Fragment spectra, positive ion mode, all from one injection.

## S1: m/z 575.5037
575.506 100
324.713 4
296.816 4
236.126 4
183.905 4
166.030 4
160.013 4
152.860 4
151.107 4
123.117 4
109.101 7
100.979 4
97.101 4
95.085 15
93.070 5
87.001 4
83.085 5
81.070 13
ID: Ion formula probably C37H67O4+. Retention 1017 s.
Annotated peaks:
575.506 = precursor
123.117 = C9H15+
109.101 = C8H13+
97.101 = C7H13+
95.085 = C7H11+
93.070 = C7H9+
83.085 = C6H11+
81.070 = C6H9+

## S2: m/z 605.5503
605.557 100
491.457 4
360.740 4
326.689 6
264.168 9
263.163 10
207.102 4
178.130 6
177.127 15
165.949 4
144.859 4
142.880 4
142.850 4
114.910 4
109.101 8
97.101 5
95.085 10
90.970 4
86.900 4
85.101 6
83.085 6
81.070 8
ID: Candidate ion formulas, none certain: C39H73O4+ (score 0.68, explains 51%). Top candidate: [M+H]+ of C39H72O4. Under C39H73O4+: peaks explained: 263.163 C16H23O3+, 207.102 C12H15O3+, 177.127 C12H17O+, 109.101 C8H13+, 97.101 C7H13+, 95.085 C7H11+, 85.101 C6H13+, 83.085 C6H11+, 81.070 C6H9+. Retention 1018 s.

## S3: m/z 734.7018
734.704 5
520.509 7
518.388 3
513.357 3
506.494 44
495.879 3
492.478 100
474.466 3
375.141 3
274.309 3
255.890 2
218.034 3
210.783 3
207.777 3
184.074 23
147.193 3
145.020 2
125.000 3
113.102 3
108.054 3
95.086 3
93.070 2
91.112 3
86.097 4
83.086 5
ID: Candidate ion formulas, none certain: C47H92NO4+ (score 0.86, explains 52%). Under C47H92NO4+: peaks explained: 520.509 C34H66NO2+, 506.494 C33H64NO2+, 492.478 C32H62NO2+, 83.086 C6H11+. Retention 1030 s.

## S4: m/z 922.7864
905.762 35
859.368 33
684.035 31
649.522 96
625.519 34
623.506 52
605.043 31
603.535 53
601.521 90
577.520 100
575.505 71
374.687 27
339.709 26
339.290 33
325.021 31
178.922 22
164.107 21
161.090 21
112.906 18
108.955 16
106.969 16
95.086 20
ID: The ion is C59H104NO6+. Retention 1034 s.

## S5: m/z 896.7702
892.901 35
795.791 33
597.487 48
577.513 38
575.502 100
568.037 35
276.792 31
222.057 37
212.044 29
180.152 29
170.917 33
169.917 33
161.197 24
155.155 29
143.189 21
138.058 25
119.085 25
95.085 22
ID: C57H102NO6+; most likely C57H98O6 as [M+NH4]+. No structure assigned. Much of the strong signal is not assigned to this ion. Retention 1044 s.

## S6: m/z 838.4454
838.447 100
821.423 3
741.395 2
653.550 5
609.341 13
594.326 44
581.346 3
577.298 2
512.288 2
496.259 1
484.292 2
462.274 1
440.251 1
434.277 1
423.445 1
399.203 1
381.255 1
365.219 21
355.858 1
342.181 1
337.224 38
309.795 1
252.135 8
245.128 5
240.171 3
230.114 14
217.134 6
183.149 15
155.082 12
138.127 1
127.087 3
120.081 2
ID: Tentatively CCC(C)C(NC(=O)C1CCCN1C(=O)CNC(=O)C1CCCN1C(=O)C(Cc1ccccc1)NC(=O)C1CCCN1)C(=O)N1CCCC1C(=O)NC(CC(N)=O)C(=O)O or a related isomer (C41H59N9O10, [M+H]+). Class: Peptidomimetics. Retention 1051 s.
Structure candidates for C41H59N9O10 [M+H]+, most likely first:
CCC(C)C(NC(=O)C1CCCN1C(=O)CNC(=O)C1CCCN1C(=O)C(Cc1ccccc1)NC(=O)C1CCCN1)C(=O)N1CCCC1C(=O)NC(CC(N)=O)C(=O)O: 0.31
CC(C)CC(NC(=O)C1CCCN1C(=O)CNC(=O)C1CCCN1C(=O)C(Cc1ccccc1)NC(=O)C1CCCN1)C(=O)N1CCCC1C(=O)NC(CC(N)=O)C(=O)O (in silico): 0.05
other: 0.64
Annotated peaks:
838.447 = precursor
577.298 = C27H41N6O8+
512.288 = C28H34N9O+
337.224 = C17H29N4O3+
252.135 = C12H18N3O3+
245.128 = C14H17N2O2+
240.171 = C12H22N3O2+
217.134 = C13H17N2O+
183.149 = C10H19N2O+
155.082 = C7H11N2O2+
127.087 = C6H11N2O+

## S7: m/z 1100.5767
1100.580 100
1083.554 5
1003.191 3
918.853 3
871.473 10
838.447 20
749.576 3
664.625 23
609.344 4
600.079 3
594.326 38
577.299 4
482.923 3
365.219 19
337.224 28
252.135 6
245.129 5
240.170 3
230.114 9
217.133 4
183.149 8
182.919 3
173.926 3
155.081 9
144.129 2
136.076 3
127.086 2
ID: The ion is C55H78N11O13+. Class: Carboxylic acids and derivatives. Retention 1052 s.
Annotated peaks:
1100.580 = precursor
337.224 = C17H29N4O3+
252.135 = C12H18N3O3+
245.129 = C14H17N2O2+
240.170 = C12H22N3O2+
230.114 = C9H16N3O4+
217.133 = C13H17N2O+
183.149 = C10H19N2O+
155.081 = C7H11N2O2+
136.076 = C8H10NO+
127.086 = C6H11N2O+

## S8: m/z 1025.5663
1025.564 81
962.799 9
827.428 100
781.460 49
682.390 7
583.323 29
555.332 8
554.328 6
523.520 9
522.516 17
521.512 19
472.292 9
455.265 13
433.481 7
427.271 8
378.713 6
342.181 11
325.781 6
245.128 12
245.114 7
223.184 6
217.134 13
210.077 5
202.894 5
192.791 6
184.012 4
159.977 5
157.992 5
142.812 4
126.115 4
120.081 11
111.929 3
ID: Ion formula probably C50H77N10O13+. Retention 1054 s.
Annotated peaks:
1025.564 = precursor
827.428 = C40H59N8O11+
427.271 = C24H35N4O3+
342.181 = C19H24N3O3+
245.128 = C14H17N2O2+
217.134 = C13H17N2O+
120.081 = C8H10N+

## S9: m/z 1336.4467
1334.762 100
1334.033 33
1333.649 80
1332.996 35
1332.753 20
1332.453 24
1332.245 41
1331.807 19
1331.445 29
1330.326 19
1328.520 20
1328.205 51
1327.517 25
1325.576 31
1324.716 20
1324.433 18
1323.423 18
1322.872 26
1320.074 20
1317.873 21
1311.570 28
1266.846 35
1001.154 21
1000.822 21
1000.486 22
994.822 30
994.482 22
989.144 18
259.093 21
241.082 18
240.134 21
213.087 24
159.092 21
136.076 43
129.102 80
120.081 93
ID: Fragments with one fitting formula: 159.092 C10H11N2+, 136.076 C8H10NO+, 129.102 C6H13N2O+, 120.081 C8H10N+. Retention 1056 s.

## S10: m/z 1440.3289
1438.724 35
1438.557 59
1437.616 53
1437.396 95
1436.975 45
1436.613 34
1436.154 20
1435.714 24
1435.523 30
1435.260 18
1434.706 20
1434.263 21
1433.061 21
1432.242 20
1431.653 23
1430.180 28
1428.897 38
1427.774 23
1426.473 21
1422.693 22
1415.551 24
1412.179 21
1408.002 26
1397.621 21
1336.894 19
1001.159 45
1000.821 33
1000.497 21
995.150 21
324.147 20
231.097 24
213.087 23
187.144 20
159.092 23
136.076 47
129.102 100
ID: Fragments with one fitting formula: 159.092 C10H11N2+, 136.076 C8H10NO+, 129.102 C6H13N2O+. Retention 1058 s.

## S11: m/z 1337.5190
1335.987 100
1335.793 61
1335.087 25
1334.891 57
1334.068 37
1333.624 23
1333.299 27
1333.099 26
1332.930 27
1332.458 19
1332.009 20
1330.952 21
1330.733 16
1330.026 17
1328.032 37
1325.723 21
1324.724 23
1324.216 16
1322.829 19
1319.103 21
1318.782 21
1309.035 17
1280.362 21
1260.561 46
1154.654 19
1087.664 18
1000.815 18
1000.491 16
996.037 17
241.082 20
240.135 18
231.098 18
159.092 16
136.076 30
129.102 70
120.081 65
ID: Fragments with one fitting formula: 159.092 C10H11N2+, 136.076 C8H10NO+, 129.102 C6H13N2O+, 120.081 C8H10N+. Retention 1058 s.

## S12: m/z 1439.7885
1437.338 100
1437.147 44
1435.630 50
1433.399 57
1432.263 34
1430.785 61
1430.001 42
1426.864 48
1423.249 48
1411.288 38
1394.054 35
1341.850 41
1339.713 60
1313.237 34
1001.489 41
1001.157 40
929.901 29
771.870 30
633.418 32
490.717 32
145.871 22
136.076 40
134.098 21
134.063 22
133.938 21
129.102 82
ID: Fragments with one fitting formula: 136.076 C8H10NO+, 129.102 C6H13N2O+. Retention 1058 s.

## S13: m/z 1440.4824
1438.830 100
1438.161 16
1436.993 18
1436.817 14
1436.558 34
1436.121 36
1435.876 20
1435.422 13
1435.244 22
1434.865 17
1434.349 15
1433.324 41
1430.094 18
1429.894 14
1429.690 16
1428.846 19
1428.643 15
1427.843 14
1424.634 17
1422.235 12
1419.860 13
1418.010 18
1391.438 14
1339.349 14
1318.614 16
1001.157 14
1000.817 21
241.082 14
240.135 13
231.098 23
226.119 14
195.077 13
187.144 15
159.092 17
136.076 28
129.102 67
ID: Fragments with one fitting formula: 159.092 C10H11N2+, 136.076 C8H10NO+, 129.102 C6H13N2O+. Retention 1059 s.

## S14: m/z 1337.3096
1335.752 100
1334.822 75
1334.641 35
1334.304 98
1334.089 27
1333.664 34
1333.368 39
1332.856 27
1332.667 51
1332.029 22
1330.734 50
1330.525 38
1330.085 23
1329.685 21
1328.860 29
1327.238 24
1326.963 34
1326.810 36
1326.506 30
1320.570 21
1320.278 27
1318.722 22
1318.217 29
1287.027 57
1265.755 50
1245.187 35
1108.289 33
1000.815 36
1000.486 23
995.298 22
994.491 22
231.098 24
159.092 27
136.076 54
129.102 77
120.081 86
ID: Fragments with one fitting formula: 159.092 C10H11N2+, 136.076 C8H10NO+, 129.102 C6H13N2O+, 120.081 C8H10N+. Retention 1059 s.

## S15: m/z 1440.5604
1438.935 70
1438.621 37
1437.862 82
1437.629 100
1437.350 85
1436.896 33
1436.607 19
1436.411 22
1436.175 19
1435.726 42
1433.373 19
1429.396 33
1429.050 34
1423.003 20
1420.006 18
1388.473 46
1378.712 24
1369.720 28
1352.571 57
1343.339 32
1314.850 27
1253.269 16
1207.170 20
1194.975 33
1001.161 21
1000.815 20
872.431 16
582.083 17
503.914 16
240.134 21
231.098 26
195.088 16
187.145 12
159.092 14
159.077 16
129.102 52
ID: Fragments with one fitting formula: 159.092 C10H11N2+, 129.102 C6H13N2O+. Retention 1060 s.

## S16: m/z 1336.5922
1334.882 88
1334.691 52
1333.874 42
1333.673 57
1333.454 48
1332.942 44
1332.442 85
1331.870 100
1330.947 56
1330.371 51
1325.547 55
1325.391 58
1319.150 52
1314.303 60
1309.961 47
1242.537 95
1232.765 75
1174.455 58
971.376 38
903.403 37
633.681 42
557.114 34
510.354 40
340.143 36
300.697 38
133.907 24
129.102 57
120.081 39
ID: Fragments with one fitting formula: 129.102 C6H13N2O+, 120.081 C8H10N+. Retention 1062 s.

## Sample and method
Mass spectrometer: Orbitrap Fusion Lumos
Study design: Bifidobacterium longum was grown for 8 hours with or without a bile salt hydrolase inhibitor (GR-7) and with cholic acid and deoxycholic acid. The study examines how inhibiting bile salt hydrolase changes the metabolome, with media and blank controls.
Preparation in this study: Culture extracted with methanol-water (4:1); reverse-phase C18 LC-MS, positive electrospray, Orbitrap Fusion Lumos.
Run type: pooled QC
Method: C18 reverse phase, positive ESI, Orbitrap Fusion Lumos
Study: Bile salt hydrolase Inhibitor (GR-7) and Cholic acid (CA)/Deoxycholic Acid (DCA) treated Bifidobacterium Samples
